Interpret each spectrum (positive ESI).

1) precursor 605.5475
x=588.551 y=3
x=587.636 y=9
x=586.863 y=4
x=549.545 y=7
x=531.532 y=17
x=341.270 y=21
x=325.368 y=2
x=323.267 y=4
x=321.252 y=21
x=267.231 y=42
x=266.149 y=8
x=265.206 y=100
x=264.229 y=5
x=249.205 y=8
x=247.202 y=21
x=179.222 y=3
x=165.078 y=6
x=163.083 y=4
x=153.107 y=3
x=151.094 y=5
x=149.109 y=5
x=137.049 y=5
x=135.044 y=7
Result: Ion formula probably C39H73O4+. A better scan would help confirm this. Elutes at 52.4 min.

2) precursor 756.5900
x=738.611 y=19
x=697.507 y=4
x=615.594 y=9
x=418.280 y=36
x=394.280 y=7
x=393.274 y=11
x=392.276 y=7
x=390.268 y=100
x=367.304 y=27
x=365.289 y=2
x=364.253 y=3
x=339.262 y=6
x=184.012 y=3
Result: Ion formula probably C43H83NO7P+. A better scan would help confirm this. (p = 0.73). Elutes at 52.6 min.
Assigned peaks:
- 392.276 C23H38NO4+
- 393.274 C20H42O5P+

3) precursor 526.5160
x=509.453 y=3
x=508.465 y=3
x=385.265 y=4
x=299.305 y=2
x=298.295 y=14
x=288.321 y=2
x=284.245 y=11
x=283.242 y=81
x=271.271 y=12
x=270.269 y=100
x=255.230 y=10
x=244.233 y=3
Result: Ion formula C33H68NO3+; adduct and structure open. A better scan would help confirm this. Elutes at 52.7 min.

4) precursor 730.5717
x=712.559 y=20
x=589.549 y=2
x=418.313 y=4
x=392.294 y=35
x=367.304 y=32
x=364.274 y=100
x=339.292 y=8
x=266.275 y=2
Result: Ion formula C41H81NO7P+; adduct and structure open. Likely class: Glycerophospholipids. A better scan would help confirm this. (p = 0.94). Elutes at 52.7 min.
Assigned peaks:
- 392.294 C27H38NO+
- 712.559 C41H79NO6P+ (loss of H2O)

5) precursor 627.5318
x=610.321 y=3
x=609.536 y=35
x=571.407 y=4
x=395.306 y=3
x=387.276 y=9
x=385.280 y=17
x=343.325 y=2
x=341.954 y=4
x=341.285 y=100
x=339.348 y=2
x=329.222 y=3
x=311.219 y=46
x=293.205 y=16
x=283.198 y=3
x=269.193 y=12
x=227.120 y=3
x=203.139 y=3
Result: Ion formula probably C41H71O4+. A better scan would help confirm this. Elutes at 52.7 min.

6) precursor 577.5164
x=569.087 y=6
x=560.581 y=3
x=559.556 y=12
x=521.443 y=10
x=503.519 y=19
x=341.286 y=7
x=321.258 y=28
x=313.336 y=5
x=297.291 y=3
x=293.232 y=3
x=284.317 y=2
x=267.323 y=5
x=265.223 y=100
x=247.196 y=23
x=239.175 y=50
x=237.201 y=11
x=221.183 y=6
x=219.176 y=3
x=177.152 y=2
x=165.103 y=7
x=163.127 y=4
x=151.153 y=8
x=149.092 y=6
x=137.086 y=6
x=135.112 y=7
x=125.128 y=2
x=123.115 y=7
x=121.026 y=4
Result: Ion formula C37H69O4+; adduct and structure open. A better scan would help confirm this. Elutes at 52.8 min.

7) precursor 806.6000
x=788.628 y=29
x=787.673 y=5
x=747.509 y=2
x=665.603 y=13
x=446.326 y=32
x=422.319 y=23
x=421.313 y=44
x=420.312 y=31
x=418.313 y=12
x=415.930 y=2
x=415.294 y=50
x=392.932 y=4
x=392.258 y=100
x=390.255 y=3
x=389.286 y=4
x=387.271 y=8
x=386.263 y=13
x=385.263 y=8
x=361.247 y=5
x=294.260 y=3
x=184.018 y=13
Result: Ion formula probably C47H85NO7P+. A better scan would help confirm this. (p = 0.72). Elutes at 52.9 min.
Assigned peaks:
- 361.247 C19H38O4P+
- 386.263 C17H41NO6P+
- 392.258 C26H34NO2+
- 415.294 C23H44O4P+
- 446.326 C27H44NO4+

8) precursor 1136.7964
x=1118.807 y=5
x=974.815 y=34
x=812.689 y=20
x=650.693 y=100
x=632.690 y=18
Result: [M+H]+ of C60H113NO18; a weak lead is iGb3Cer d18:0/24:1, CCCCCCCCC=CCCCCCCCCCCCCCC(=O)NC(COC1OC(CO)C(OC2OC(CO)C(O)C(OC3OC(CO)C(O)C(O)C3O)C2O)C(O)C1O)C(O)CCCCCCCCCCCCCCC or something close to it. A better scan would help confirm this. (p = 0.50). Elutes at 52.9 min.
Structure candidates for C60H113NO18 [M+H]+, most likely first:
- CCCCCCCCCCCCCC=CC(O)C(COC1OC(CO)C(OC2OC(CO)C(OC3OC(CO)C(O)C(O)C3O)C(O)C2O)C(O)C1O)NC(=O)CCCCCCCCCCCCCCCCCCCCCCC, p=0.19
- Gb3Cer d18:0/24:1, CCCCCCCCC=CCCCCCCCCCCCCCC(=O)NC(COC1OC(CO)C(OC2OC(CO)C(OC3OC(CO)C(O)C(O)C3O)C(O)C2O)C(O)C1O)C(O)CCCCCCCCCCCCCCC, p=0.05
- CCCCCCCCCCCCCC=CC(O)C(COC1OC(CO)C(O)C(OC2OC(CO)C(O)C(O)C2O)C1OC1OC(CO)C(O)C(O)C1O)NC(=O)CCCCCCCCCCCCCCCCCCCCCCC, p=0.04
- iGb3Cer d18:0/24:1, CCCCCCCCC=CCCCCCCCCCCCCCC(=O)NC(COC1OC(CO)C(OC2OC(CO)C(O)C(OC3OC(CO)C(O)C(O)C3O)C2O)C(O)C1O)C(O)CCCCCCCCCCCCCCC, p=0.04
- none of these, p=0.68
Assigned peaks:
- 974.815 C56H112NO11+

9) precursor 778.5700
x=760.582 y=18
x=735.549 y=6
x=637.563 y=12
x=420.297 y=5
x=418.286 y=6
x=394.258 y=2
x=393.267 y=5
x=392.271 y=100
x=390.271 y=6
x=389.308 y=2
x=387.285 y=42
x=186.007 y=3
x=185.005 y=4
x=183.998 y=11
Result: Ion formula C45H81NO7P+; adduct and structure open. Likely class: Glycerophospholipids. A better scan would help confirm this. (p = 0.93). Elutes at 52.9 min.
Assigned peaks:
- 637.563 C40H78O3P+

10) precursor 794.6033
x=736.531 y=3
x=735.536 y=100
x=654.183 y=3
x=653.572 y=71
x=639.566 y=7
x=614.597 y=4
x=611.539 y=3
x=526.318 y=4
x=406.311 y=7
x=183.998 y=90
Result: Ion formula probably C46H85NO7P+. A better scan would help confirm this. Elutes at 53.0 min.

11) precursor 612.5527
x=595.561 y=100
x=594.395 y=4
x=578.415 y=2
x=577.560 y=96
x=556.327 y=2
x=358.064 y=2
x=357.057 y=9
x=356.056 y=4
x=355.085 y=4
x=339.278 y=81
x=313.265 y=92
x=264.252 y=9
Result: Ion formula probably C37H74NO5+. Some main peaks are unassigned, so the spectrum may be mixed. Elutes at 53.2 min.

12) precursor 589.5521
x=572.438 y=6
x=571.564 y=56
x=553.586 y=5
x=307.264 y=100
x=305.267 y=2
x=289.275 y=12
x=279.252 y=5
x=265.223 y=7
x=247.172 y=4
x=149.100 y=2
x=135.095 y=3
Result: Ion formula C39H73O3+; adduct and structure open. A better scan would help confirm this. Elutes at 53.3 min.

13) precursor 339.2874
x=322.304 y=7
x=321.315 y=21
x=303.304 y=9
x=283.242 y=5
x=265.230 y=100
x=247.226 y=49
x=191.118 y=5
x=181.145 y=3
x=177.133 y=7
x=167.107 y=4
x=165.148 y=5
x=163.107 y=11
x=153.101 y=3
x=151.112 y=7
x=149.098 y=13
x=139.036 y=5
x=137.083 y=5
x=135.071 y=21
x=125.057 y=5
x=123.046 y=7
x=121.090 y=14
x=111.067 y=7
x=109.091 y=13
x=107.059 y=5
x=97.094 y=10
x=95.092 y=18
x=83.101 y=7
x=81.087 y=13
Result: Ion formula probably C21H39O3+. Some main peaks are unassigned, so the spectrum may be mixed. Elutes at 53.3 min.

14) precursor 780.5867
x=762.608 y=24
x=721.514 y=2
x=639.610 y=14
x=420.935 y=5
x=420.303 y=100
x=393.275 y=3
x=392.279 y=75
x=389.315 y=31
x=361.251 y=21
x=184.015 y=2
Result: Ion formula probably C45H83NO7P+. (p = 0.75). Elutes at 53.4 min.
Assigned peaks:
- 361.251 C26H33O+
- 389.315 C22H46O3P+
- 392.279 C23H38NO4+

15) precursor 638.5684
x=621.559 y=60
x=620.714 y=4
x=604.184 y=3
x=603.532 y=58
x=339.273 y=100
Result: Ion formula probably C39H76NO5+. Some main peaks are unassigned, so the spectrum may be mixed. Elutes at 53.5 min.

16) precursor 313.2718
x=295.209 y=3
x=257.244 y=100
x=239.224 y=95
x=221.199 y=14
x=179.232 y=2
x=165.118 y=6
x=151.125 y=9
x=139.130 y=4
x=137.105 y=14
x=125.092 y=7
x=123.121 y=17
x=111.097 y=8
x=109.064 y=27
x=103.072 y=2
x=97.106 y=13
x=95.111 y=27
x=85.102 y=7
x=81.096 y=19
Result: Ion formula probably C19H37O3+. A better scan would help confirm this. Some main peaks are unassigned, so the spectrum may be mixed. Elutes at 53.5 min.

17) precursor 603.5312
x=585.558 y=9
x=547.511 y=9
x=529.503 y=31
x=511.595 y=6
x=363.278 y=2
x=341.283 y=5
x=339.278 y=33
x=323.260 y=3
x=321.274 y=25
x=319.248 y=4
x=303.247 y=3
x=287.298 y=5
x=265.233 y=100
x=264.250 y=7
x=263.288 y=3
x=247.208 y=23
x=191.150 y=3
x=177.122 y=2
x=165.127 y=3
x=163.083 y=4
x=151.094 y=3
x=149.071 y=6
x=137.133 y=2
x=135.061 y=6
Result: Ion formula probably C39H71O4+. A better scan would help confirm this. Some main peaks are unassigned, so the spectrum may be mixed. Elutes at 53.5 min.

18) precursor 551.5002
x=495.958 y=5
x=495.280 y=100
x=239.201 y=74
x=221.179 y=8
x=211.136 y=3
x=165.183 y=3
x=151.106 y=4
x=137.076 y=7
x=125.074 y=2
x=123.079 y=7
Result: Ion formula C35H67O4+; adduct and structure open. A better scan would help confirm this. Elutes at 53.6 min.

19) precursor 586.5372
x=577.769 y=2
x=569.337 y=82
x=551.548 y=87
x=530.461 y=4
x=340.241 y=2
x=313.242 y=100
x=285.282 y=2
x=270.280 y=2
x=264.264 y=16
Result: Ion formula probably C35H72NO5+. A better scan would help confirm this. Some main peaks are unassigned, so the spectrum may be mixed. Elutes at 53.6 min.

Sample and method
Species: Homo sapiens
MS platform: LTQ Orbitrap Velos
Preparation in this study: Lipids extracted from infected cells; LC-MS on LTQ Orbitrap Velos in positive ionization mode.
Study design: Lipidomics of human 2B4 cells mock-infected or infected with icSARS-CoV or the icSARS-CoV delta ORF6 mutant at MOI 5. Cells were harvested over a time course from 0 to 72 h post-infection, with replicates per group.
Dose: MOI 5
Material: cells
Treatment: mock infection
Method: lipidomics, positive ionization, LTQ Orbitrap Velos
Strain: 2B4
Time: 60 h post-infection
Study: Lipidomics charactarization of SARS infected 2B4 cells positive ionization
